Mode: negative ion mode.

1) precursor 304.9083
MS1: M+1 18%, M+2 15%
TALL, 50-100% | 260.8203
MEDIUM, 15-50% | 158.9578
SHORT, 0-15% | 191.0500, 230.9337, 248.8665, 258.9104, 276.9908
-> Likely inorganic or metal-containing ion. Observed at 10.4 min. Collision energy 35.

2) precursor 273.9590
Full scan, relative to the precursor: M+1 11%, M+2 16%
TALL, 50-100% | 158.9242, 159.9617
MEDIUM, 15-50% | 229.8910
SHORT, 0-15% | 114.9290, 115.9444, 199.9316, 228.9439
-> Likely inorganic or metal-containing ion. Observed at 10.3 min. Collision energy 35.

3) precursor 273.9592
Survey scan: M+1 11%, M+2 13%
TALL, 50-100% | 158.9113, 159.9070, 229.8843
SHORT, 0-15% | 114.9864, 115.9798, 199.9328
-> Likely inorganic or metal-containing ion. Observed at 10.3 min. Collision energy 35.

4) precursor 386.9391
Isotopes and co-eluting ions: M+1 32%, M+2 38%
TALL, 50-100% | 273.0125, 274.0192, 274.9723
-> Likely inorganic or metal-containing ion. This scan alone may not settle the call. Observed at 10.2 min. Collision energy 35.

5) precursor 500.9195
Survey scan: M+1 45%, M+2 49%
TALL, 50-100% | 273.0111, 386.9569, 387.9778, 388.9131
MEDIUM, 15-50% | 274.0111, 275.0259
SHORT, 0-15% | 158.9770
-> Likely inorganic or metal-containing ion. Observed at 10.2 min. Collision energy 35.

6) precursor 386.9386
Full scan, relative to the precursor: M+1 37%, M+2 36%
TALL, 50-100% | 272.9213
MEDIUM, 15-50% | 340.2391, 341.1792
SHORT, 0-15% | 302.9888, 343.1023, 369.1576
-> Likely inorganic or metal-containing ion. This scan alone may not settle the call. Observed at 10.5 min. Collision energy 35.

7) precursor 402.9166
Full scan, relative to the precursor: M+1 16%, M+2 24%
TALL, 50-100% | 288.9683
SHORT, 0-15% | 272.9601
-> Likely inorganic or metal-containing ion. This scan alone may not settle the call. Observed at 10.2 min. Collision energy 35.

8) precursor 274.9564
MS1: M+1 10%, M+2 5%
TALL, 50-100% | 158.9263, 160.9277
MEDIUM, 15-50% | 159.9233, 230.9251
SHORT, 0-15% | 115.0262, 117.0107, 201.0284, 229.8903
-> Likely inorganic or metal-containing ion. Observed at 10.2 min. Collision energy 35.

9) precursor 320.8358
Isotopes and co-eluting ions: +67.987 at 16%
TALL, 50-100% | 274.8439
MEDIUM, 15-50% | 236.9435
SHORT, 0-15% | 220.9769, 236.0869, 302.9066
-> Likely inorganic or metal-containing ion. Observed at 10.6 min. Collision energy 35.

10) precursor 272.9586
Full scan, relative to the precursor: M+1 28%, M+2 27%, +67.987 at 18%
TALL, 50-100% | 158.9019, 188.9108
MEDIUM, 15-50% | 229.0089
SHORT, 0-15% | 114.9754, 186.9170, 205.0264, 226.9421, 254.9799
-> Likely inorganic or metal-containing ion. Observed at 10.5 min. Collision energy 35.

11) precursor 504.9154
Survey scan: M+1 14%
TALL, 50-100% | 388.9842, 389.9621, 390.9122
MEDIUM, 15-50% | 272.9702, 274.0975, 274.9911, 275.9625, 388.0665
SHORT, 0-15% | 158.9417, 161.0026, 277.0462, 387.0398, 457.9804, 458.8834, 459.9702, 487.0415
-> Likely inorganic or metal-containing ion. Observed at 10.2 min. Collision energy 35.

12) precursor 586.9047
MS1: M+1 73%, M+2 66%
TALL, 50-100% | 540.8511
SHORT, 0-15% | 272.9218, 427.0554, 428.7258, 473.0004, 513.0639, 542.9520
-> Likely inorganic or metal-containing ion. Observed at 10.3 min. Collision energy 35.

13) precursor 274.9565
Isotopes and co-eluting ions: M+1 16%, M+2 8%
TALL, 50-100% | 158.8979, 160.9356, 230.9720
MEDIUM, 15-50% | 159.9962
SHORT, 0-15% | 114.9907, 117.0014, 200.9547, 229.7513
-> Likely inorganic or metal-containing ion. Observed at 10.2 min. Collision energy 35.

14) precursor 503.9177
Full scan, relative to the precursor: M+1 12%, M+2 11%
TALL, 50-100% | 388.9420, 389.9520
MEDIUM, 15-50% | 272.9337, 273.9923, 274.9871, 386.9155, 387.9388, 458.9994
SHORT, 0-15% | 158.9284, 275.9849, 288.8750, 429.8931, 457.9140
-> Likely inorganic or metal-containing ion. Observed at 10.3 min. Collision energy 35.

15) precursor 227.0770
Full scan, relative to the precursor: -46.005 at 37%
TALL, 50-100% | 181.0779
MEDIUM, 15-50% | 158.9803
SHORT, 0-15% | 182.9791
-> Ion formula C7H15O8-; adduct and structure open. Another ion of the same compound would help confirm this. Much of the strong signal is not assigned to this ion. Observed at 10.5 min. Collision energy 35.

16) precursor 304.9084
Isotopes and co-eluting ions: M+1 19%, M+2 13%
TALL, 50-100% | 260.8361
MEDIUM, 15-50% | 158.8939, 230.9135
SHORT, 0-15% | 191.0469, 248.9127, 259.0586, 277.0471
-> Likely inorganic or metal-containing ion. Observed at 10.4 min. Collision energy 35.

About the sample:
Listed for the study as a whole: Petroselinum crispum, blank sample
MS platform: LTQ-FT (Thermo Fisher Scientific)
Sample: treatment: cultivation shelf grown, 34S labeled; organism: Petroselinum crispum; tissue: root; cultivar: Paramount
Dataset: LC-MS analysis of parsley
